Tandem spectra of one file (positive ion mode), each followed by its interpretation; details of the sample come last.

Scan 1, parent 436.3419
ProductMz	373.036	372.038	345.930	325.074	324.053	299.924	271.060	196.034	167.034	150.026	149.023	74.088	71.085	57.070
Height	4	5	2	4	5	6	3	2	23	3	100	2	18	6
label	-	-	-	-	-	-	-	-	C8H7O4+	-	C8H5O3+	-	C5H11+	C4H9+
Assignment: Ion formula C26H46NO4+; adduct and structure open. A better scan would help confirm this. (p = 0.91). Retention time: 1.4 min.
Structure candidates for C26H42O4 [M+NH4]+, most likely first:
- Dinonyl phthalate, CCCCCCCCCOC(=O)c1ccccc1C(=O)OCCCCCCCCC 7%
- Octyl decyl phthalate, CCCCCCCCCCOC(=O)c1ccccc1C(=O)OCCCCCCCC 3%
- something else 90%

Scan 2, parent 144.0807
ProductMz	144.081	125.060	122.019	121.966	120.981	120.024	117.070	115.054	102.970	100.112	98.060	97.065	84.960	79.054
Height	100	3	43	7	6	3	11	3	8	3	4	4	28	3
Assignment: Tentative composition C10H10N+. A better scan would help confirm this. Retention time: 1.4 min.

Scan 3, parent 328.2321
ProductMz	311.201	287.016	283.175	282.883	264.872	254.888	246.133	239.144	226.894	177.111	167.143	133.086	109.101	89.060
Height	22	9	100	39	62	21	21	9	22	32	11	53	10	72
label	-	-	C12H27O7+ (C2H7N lost)	-	-	-	-	-	-	C8H17O4+	C11H19O+	C6H13O3+	C8H13+	C4H9O2+
Assignment: Tentative composition C14H34NO7+. (p = 0.71). Retention time: 1.4 min.
Structure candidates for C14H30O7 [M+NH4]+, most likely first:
- CCOCCOCCOCCOCCOCCOCCO 28%
- CCC(O)COCCOCCOCCOCCOCCO 7%
- something else 65%

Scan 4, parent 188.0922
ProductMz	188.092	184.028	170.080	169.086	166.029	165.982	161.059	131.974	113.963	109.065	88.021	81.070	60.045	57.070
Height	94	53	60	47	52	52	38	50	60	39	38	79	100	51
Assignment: Tentative composition C8H14NO4+. A better scan would help confirm this. Retention time: 1.3 min.

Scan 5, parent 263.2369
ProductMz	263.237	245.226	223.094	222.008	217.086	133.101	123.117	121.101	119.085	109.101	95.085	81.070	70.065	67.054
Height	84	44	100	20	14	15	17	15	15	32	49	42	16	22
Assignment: Precursor loses H2O to 245.226. Fragments with one fitting formula: 133.101 C10H13+, 123.117 C9H15+, 119.085 C9H11+, 109.101 C8H13+, 95.085 C7H11+, 81.070 C6H9+, 67.054 C5H7+. Retention time: 1.3 min.

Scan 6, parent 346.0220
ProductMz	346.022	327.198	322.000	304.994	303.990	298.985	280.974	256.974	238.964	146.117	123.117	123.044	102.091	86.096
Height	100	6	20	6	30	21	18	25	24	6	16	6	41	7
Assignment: Fragments with one fitting formula: 123.117 C9H15+, 123.044 C7H7O2+, 102.091 C5H12NO+, 86.096 C5H12N+. Often a marker: 86.096 (leucine or isoleucine immonium); isomers are possible. Retention time: 1.4 min.

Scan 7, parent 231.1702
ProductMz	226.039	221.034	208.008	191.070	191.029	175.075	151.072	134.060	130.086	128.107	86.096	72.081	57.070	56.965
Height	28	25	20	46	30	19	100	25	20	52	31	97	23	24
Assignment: Ion formula C11H23N2O3+; adduct and structure open. Retention time: 1.4 min.

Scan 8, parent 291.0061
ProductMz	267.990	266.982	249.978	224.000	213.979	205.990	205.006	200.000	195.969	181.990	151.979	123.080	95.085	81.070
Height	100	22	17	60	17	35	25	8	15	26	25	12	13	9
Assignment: Likely iron adduct ion: FeC11H11N2O4+. (p = 0.90). Retention time: 1.4 min.

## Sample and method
Organism or sample type: Alternaria
Instrument: Q Exactive
Study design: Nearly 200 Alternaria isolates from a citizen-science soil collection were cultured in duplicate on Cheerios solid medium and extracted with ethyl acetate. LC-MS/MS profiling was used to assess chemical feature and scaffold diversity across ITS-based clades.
Time: 3 weeks
Method: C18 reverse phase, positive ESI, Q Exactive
Extract: ethyl acetate
Material: fungal culture extract
Project: Chemical and Genetic Fungal Diversity
MassIVE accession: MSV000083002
